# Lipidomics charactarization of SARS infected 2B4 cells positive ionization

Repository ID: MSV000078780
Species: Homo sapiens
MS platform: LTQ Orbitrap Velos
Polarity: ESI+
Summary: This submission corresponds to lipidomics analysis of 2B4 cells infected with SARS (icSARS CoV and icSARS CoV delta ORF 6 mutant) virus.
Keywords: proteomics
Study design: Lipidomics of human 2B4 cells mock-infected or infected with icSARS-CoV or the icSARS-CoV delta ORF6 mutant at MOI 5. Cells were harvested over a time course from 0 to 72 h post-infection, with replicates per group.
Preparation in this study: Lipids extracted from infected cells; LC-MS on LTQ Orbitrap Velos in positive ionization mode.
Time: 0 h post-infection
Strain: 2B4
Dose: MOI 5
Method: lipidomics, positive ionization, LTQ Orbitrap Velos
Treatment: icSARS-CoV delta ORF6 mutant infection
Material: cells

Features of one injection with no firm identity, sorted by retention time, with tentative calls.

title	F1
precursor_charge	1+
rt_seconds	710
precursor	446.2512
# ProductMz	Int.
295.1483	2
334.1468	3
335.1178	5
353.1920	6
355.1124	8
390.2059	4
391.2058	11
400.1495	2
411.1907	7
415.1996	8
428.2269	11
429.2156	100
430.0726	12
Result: Best ion formula, uncertain: C25H36NO6+. A better scan would help confirm this.

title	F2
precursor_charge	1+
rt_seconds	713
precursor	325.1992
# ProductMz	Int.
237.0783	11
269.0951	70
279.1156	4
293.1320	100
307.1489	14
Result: Best ion formula, uncertain: C18H29O5+. A better scan would help confirm this. Much of the strong signal is not assigned to this ion.

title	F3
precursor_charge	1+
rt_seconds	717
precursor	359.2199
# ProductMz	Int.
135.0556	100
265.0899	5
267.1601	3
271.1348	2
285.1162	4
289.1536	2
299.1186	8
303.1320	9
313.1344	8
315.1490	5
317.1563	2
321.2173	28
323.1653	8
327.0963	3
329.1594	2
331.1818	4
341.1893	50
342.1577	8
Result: Best ion formula, uncertain: C22H31O4+. A better scan would help confirm this. Much of the strong signal is not assigned to this ion.

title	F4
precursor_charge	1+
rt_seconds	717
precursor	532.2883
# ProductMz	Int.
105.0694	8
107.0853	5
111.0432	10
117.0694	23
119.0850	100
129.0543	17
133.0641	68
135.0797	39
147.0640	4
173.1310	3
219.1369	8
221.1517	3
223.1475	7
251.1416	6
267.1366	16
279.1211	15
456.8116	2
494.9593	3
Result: Tentative formulas, best first: C29H42NO8+ 0.75. If C29H42NO8+: fragment formulas: 133.0641 C9H9O+, 119.0850 C9H11+.

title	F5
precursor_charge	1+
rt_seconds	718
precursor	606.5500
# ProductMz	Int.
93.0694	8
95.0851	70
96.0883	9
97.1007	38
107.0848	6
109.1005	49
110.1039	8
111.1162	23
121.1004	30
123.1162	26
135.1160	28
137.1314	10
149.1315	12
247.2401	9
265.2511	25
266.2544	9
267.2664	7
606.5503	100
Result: By mass alone: 109.1005 C8H13+, 97.1007 C7H13+, 95.0851 C7H11+.

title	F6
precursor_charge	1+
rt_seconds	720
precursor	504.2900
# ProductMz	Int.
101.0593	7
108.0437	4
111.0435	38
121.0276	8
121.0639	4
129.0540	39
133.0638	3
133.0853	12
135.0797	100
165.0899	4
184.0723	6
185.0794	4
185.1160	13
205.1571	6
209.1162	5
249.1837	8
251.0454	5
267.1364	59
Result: Tentative formulas, best first: C21H47NO10P+ 0.10. By mass alone: 135.0797 C9H11O+, 129.0540 C6H9O3+, 111.0435 C6H7O2+.

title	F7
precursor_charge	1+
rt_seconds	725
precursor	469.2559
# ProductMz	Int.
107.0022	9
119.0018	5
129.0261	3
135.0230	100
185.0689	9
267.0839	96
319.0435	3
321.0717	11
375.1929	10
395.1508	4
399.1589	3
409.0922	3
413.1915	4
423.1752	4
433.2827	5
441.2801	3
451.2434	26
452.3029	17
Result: Peaks explained: 375.1929 C25H27O3+, 267.0839 C13H15O6+. Best ion formula, uncertain: C28H37O6+. Estimated probability 0.83.

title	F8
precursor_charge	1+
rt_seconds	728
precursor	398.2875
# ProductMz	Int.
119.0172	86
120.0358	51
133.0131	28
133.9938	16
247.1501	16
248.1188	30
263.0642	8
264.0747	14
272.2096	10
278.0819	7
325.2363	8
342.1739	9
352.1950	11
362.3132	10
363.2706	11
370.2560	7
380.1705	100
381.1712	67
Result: Best ion formula, uncertain: C22H40NO5+. A better scan would help confirm this. Much of the strong signal is not assigned to this ion.

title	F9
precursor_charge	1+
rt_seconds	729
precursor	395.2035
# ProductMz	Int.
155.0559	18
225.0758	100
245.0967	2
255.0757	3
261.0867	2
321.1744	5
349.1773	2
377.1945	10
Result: Tentative formulas, best first: C20H28N4NaO3+ 0.09. Neutral losses: H2O to 377.1945.

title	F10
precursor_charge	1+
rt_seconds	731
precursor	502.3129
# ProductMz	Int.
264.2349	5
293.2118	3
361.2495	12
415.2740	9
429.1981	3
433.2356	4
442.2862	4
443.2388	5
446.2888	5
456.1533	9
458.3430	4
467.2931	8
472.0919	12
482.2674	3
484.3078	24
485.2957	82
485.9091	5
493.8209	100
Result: Best ion formula, uncertain: C29H44NO6+. A better scan would help confirm this. Much of the strong signal is not assigned to this ion.

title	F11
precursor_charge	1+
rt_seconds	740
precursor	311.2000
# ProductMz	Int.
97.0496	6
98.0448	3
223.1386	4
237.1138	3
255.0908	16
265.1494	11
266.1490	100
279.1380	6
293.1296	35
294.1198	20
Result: Best ion formula, uncertain: C21H27O2+. A better scan would help confirm this. Much of the strong signal is not assigned to this ion.

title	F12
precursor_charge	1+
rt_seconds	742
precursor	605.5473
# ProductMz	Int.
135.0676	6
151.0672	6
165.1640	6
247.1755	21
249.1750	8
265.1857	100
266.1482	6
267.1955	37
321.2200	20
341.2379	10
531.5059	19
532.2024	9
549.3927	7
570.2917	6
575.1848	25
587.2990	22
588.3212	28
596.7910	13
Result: The ion is C39H73O4+. A better scan would help confirm this.

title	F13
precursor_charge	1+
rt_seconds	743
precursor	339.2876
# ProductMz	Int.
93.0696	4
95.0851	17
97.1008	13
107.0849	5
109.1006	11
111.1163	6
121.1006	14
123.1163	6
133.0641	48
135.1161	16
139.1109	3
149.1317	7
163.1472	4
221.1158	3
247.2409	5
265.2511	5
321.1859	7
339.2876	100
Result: C21H39O3+; most likely C21H40O4 as [M+H-H2O]+. No structure assigned. Estimated probability 0.80.

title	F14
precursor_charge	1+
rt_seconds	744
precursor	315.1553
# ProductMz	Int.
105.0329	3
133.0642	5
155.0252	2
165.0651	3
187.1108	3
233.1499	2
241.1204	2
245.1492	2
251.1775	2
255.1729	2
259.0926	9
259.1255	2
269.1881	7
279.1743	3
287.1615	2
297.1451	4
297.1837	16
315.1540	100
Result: Best ion formula, uncertain: C17H24NaO4+. This ion alone may not settle the call.

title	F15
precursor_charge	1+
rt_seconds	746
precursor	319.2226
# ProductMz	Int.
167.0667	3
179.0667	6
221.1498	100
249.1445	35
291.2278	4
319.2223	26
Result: C18H32NaO3+; most likely C18H32O3 as [M+Na]+. No structure assigned. A better scan would help confirm this. Estimated probability 0.77.
